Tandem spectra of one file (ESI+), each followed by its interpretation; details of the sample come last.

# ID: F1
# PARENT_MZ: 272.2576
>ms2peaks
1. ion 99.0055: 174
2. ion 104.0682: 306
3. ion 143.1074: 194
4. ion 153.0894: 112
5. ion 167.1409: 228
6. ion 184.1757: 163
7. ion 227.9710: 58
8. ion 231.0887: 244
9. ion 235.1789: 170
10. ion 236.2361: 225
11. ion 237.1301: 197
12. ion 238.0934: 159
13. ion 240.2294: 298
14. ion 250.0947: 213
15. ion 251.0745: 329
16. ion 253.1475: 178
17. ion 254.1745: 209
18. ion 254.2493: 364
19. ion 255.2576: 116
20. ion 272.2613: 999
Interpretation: Tentative composition C16H34NO2+. Some main peaks are unassigned, so the spectrum may be mixed. Retention 4.9 min.

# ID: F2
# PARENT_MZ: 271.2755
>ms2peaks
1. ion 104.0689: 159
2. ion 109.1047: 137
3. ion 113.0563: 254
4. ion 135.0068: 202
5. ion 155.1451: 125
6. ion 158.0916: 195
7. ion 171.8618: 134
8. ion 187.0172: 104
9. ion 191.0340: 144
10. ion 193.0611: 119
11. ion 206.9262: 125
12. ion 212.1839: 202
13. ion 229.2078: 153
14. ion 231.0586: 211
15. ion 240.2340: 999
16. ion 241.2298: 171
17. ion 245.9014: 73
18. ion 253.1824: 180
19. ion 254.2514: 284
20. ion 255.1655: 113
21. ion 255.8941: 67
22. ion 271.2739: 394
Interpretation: Tentative composition C16H35N2O+. This scan alone may not settle the call. Some main peaks are unassigned, so the spectrum may be mixed. Retention 4.7 min.

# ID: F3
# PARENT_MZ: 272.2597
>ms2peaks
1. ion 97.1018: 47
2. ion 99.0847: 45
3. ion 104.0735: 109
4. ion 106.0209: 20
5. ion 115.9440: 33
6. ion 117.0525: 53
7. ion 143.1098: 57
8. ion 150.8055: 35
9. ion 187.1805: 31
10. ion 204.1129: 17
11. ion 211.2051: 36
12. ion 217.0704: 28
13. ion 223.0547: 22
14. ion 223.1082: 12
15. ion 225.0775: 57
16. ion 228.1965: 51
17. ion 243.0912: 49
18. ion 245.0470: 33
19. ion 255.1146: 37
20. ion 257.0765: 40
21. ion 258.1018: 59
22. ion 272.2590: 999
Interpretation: Tentative composition C16H34NO2+. This scan alone may not settle the call. Retention 4.9 min.

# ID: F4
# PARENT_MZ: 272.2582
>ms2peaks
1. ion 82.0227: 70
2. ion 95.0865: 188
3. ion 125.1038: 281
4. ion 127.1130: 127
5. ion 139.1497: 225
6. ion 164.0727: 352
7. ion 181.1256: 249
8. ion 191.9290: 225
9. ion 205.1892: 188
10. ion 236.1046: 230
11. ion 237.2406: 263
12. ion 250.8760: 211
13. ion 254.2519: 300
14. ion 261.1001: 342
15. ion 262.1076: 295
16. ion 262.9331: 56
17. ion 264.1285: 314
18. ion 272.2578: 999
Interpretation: Tentative composition C16H34NO2+. This scan alone may not settle the call. Some main peaks are unassigned, so the spectrum may be mixed. Retention 4.9 min.

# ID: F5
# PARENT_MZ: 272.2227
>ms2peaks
1. ion 83.0843: 77 <C6H11+ loss of C9H19NO3>
2. ion 88.0732: 78
3. ion 90.0557: 999 <C3H8NO2+ loss of C12H22O>
4. ion 90.9749: 30
5. ion 91.0604: 72
6. ion 95.0846: 82 <C7H11+ loss of C8H19NO3>
7. ion 98.9977: 29
8. ion 109.1021: 207 <C8H13+ loss of C7H17NO3>
9. ion 117.9630: 45
10. ion 135.1133: 54
11. ion 159.1118: 47
12. ion 182.9436: 15
13. ion 183.1714: 125
14. ion 183.1940: 74
15. ion 184.1893: 78
16. ion 212.2072: 57
17. ion 233.1569: 37
18. ion 269.8455: 29
19. ion 270.3230: 55
20. ion 272.2210: 608 <C15H30NO3+ (precursor)>
Interpretation: The ion is C15H30NO3+. This scan alone may not settle the call. (p = 0.90). Retention 5.8 min.
Chance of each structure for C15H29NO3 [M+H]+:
- 2-(dodecanoylamino)propanoic acid, CCCCCCCCCCCC(=O)NC(C)C(=O)O: 9%
- N-Dodecanoyl-N-methylglycine, CCCCCCCCCCCC(=O)N(C)CC(=O)O: 3%
- something else: 88%

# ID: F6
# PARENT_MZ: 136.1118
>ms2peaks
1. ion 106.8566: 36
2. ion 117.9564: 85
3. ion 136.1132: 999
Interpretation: Tentative composition C9H14N+. This scan alone may not settle the call. Retention 4.9 min.

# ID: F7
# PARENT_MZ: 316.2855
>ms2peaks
1. ion 93.0558: 78 <C3H9O3+>
2. ion 107.0749: 104
3. ion 112.0787: 86
4. ion 123.1194: 80
5. ion 149.0604: 173
6. ion 152.1700: 92
7. ion 250.2528: 235 <C17H32N+ loss of CH6O3>
8. ion 251.2575: 86
9. ion 262.2479: 125
10. ion 263.2354: 80 <C18H31O+ loss of 2 H2O + NH3>
11. ion 271.2071: 78
12. ion 278.2427: 130
13. ion 279.2616: 90
14. ion 280.2629: 999 <C18H34NO+ loss of 2 H2O>
15. ion 281.1447: 75
16. ion 281.2692: 404
17. ion 282.2663: 169
18. ion 283.1881: 106
19. ion 284.1389: 82
20. ion 298.2745: 261 <C18H36NO2+ loss of H2O>
21. ion 307.1835: 103
22. ion 316.2850: 726 <C18H38NO3+ (precursor)>
Interpretation: Tentative composition C18H38NO3+. (p = 0.85). Retention 4.8 min.

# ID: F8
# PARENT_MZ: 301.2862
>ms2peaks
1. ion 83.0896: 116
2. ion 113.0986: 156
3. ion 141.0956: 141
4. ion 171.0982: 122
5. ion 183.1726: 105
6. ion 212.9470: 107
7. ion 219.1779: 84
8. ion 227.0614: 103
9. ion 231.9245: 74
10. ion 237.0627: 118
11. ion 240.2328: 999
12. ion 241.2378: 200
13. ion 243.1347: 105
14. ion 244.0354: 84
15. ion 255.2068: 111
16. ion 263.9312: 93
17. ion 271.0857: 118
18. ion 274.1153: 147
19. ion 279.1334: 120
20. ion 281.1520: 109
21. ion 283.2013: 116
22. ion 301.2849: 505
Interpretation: Tentative composition C17H37N2O2+. Retention 4.8 min.

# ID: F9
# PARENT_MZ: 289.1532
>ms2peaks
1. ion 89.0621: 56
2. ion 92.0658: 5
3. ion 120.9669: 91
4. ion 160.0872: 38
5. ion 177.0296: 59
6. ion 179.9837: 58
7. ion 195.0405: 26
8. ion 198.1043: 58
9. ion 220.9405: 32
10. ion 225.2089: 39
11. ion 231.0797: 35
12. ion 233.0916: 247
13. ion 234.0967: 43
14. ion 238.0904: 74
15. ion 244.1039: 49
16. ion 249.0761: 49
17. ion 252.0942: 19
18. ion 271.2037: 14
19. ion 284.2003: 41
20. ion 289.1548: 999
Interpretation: [M+Na]+ of C12H27O4P; best candidate, uncertain: Triisobutyl phosphate, CC(C)COP(=O)(OCC(C)C)OCC(C)C. Retention 5.8 min.

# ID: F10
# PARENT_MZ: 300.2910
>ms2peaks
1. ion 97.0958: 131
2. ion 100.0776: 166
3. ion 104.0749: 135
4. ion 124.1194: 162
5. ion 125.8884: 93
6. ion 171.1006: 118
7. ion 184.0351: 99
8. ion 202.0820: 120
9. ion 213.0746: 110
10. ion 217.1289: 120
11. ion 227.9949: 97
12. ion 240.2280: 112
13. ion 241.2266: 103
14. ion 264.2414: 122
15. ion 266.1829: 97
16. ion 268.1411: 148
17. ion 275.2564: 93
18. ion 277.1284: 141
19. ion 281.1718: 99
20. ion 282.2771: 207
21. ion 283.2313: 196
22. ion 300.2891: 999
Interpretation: Tentative composition C18H38NO2+. Retention 5.5 min.

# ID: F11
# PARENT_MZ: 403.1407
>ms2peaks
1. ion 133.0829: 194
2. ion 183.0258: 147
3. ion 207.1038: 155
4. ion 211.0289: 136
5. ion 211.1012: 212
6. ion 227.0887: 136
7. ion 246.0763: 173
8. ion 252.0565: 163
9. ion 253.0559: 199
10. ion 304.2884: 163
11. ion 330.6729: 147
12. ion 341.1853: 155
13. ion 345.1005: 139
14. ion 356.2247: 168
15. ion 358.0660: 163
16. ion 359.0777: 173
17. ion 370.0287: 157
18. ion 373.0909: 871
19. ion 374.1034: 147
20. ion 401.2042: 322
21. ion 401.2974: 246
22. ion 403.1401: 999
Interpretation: The ion is C21H23O8+. This scan alone may not settle the call. Some main peaks are unassigned, so the spectrum may be mixed. Retention 4.8 min.

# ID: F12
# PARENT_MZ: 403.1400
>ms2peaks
1. ion 183.0285: 54 <C8H7O5+>
2. ion 211.0261: 80
3. ion 259.0598: 59 <C14H11O5+ loss of C7H12O3>
4. ion 273.0739: 55 <C15H13O5+ loss of C6H10O3>
5. ion 285.0834: 53
6. ion 301.0704: 57 <C16H13O6+ loss of C5H10O2>
7. ion 302.0823: 51
8. ion 312.0676: 72
9. ion 313.0723: 76 <C17H13O6+ loss of C4H10O2>
10. ion 327.0849: 87 <C18H15O6+ loss of C3H8O2>
11. ion 328.0928: 76
12. ion 329.0639: 105 <C17H13O7+ loss of C4H10O>
13. ion 330.0654: 89
14. ion 331.0673: 61
15. ion 345.0952: 71 <C18H17O7+ loss of C3H6O>
16. ion 358.0678: 54
17. ion 373.0922: 766 <C19H17O8+ loss of C2H6>
18. ion 374.0941: 193
19. ion 375.0944: 61
20. ion 388.1162: 107
21. ion 389.1209: 92 <C20H21O8+ loss of CH2>
22. ion 403.1397: 999 <C21H23O8+ (precursor)>
Interpretation: [M+H]+ of C21H22O8; a weak lead is Nobiletin, COc1ccc(-c2cc(=O)c3c(OC)c(OC)c(OC)c(OC)c3o2)cc1OC or something close to it. Likely class: Flavonoids. (p = 0.52). Retention 4.7 min.
Chance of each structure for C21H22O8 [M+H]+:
- Nobiletin, COc1ccc(-c2cc(=O)c3c(OC)c(OC)c(OC)c(OC)c3o2)cc1OC: 9%
- Hexamethylquercetagetin, COc1ccc(-c2oc3cc(OC)c(OC)c(OC)c3c(=O)c2OC)cc1OC: 4%
- something else: 87%

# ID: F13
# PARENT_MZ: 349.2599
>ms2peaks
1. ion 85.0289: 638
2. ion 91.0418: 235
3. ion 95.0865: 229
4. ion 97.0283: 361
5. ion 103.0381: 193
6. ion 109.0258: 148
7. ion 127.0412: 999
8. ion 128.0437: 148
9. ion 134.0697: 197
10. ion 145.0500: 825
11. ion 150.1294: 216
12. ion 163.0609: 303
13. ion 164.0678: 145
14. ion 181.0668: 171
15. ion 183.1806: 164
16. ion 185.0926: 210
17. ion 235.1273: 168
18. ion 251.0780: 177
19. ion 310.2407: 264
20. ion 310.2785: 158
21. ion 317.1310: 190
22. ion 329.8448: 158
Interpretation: Tentative composition C18H37O6+. Some main peaks are unassigned, so the spectrum may be mixed. Retention 5.3 min.

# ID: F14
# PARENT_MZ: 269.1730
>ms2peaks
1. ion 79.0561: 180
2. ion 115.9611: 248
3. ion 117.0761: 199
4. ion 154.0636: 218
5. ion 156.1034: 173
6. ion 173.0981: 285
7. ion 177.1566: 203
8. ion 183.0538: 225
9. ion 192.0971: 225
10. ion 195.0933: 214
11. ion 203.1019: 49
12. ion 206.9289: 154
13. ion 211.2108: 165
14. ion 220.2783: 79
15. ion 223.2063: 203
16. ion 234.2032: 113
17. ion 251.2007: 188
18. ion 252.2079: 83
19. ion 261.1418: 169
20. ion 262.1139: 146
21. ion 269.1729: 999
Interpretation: Tentative composition C13H26NaO4+. Another ion of the same compound would help confirm this. Some main peaks are unassigned, so the spectrum may be mixed. Retention 5.1 min.

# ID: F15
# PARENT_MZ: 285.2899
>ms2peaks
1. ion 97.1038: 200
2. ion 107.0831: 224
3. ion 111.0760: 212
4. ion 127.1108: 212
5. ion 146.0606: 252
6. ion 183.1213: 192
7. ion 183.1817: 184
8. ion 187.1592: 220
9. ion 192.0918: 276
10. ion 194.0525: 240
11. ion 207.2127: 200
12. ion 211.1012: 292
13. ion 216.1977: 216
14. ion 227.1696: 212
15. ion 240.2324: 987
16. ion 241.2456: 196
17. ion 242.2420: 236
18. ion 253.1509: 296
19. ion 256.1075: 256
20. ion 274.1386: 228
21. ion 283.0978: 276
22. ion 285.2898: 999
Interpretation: Tentative composition C17H37N2O+. This scan alone may not settle the call. Some main peaks are unassigned, so the spectrum may be mixed. Retention 4.8 min.

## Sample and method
Source: Homo sapiens
Acquired on: maXis
Sample metadata: material: hand skin swab; time: 4 months after first collection (Time2); method: maXis Impact, ESI positive; extract: ethanol-water (1:1)
Study: Trace detection 10 volunteers 4 months later Time2
